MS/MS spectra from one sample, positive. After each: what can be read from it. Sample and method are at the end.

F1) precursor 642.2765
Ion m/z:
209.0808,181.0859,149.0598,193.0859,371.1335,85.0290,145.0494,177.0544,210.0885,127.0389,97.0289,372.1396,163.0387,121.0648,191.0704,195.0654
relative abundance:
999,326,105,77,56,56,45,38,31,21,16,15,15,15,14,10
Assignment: C30H44NO14+; most likely C30H40O14 as [M+NH4]+. No structure assigned. Estimated probability 0.86. Observed at 223 s.
Peaks:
- 85.0290: C4H5O2+
- 145.0494: C6H9O4+
- 149.0598: C9H9O2+
- 181.0859: C10H13O3+
- 193.0859: C11H13O3+
- 209.0808: C11H13O4+
- 371.1335: C17H23O9+

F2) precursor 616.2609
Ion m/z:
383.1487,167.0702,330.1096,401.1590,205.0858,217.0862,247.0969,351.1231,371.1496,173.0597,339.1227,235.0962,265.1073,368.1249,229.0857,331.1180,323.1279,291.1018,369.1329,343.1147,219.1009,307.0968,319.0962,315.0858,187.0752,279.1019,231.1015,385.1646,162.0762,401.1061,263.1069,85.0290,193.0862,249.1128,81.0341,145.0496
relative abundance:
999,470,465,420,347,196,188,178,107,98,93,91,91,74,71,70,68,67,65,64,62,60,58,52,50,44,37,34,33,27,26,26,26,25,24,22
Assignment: C28H42NO14+; most likely C28H38O14 as [M+NH4]+. No structure assigned. Much of the strong signal is not assigned to this ion. Observed at 225 s.

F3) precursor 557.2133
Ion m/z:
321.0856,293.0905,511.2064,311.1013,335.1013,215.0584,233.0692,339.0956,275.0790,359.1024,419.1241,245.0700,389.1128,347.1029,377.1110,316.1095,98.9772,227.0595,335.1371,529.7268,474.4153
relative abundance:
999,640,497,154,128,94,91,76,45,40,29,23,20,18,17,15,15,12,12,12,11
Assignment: Tentative composition C28H33N2O10+. A better scan would help confirm this. Estimated probability 0.68. Observed at 226 s.
Peaks:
- 293.0905: C14H15NO6+•
- 311.1013: C17H15N2O4+
- 321.0856: C18H13N2O4+
- 335.1013: C19H15N2O4+
- 511.2064: C27H31N2O8+ (CH2O2 lost)

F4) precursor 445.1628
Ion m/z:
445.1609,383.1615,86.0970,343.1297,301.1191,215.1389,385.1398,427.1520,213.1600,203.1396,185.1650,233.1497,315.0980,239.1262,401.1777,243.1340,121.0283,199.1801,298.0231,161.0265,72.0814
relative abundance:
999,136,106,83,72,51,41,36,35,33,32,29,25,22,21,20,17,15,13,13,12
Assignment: C17H30N2NaO8S+; most likely C17H30N2O8S as [M+Na]+. No structure assigned. This ion alone may not settle the call. Estimated probability 0.89. Observed at 228 s.
Peaks:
- 72.0814: C4H10N+
- 86.0970: C5H12N+
- 121.0283: C7H5O2+
- 161.0265: C6H9O3S+
- 185.1650: C10H21N2O+
- 199.1801: C11H23N2O+
- 203.1396: C9H19N2O3+
- 213.1600: C11H21N2O2+
- 215.1389: C10H19N2O3+
- 233.1497: C10H21N2O4+
- 239.1262: C11H20NaO4+
- 243.1340: C11H19N2O4+
- 315.0980: C11H20N2NaO5S+
- 343.1297: C13H24N2NaO5S+
- 383.1615: C16H28N2NaO5S+ (CH2O3 lost)
- 385.1398: C15H26N2NaO6S+ (C2H4O2 lost)
- 427.1520: C17H28N2NaO7S+ (H2O lost)
- 445.1609: C17H30N2NaO8S+ precursor

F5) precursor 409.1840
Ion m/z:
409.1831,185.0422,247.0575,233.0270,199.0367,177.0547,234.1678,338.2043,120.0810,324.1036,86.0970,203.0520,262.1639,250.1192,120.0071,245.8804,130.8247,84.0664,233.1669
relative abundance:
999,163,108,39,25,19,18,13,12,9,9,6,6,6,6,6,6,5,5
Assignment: Tentative composition C19H30NaO8+. Estimated probability 0.67. Observed at 231 s.
Peaks:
- 177.0547: C10H9O3+
- 185.0422: C6H10NaO5+
- 233.0270: C6H10NaO8+
- 247.0575: C11H12NaO5+
- 409.1831: C19H30NaO8+ precursor

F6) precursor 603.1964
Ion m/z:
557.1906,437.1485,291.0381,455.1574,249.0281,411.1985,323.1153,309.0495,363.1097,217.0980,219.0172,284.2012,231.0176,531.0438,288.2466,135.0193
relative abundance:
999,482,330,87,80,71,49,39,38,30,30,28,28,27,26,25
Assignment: Precursor loses CH2O2 to 557.1906. Candidate ion formulas, none certain: C32H31N2O10+ 0.44. Observed at 232 s.

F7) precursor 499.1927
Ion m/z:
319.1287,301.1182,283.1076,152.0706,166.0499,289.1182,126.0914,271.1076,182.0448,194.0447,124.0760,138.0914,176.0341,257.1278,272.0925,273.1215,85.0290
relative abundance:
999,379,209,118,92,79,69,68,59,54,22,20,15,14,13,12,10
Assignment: C22H31N2O11+; most likely C22H30N2O11 as [M+H]+. No structure assigned. Estimated probability 0.86. Observed at 234 s.
Peaks:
- 126.0914: C7H12NO+
- 152.0706: C8H10NO2+
- 166.0499: C8H8NO3+
- 182.0448: C8H8NO4+
- 194.0447: C9H8NO4+
- 271.1076: C15H15N2O3+
- 289.1182: C15H17N2O4+
- 301.1182: C16H17N2O4+
- 319.1287: C16H19N2O5+

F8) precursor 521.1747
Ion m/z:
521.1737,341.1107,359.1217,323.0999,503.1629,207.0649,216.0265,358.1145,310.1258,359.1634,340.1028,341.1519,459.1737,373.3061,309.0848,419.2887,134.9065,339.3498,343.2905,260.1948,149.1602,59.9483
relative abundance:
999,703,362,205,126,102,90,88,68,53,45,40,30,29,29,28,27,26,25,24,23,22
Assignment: Precursor loses H2O to 503.1629, C6H10O5 to 359.1217, C6H12O6 to 341.1107. Observed at 235 s.

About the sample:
Species: Ananas comosus
Instrument: Orbitrap Fusion
Study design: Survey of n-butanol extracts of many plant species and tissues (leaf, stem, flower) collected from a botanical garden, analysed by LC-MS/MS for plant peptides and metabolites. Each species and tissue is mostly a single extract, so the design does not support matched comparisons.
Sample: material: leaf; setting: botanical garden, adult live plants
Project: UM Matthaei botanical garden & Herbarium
Tags: Plant peptides
Accession: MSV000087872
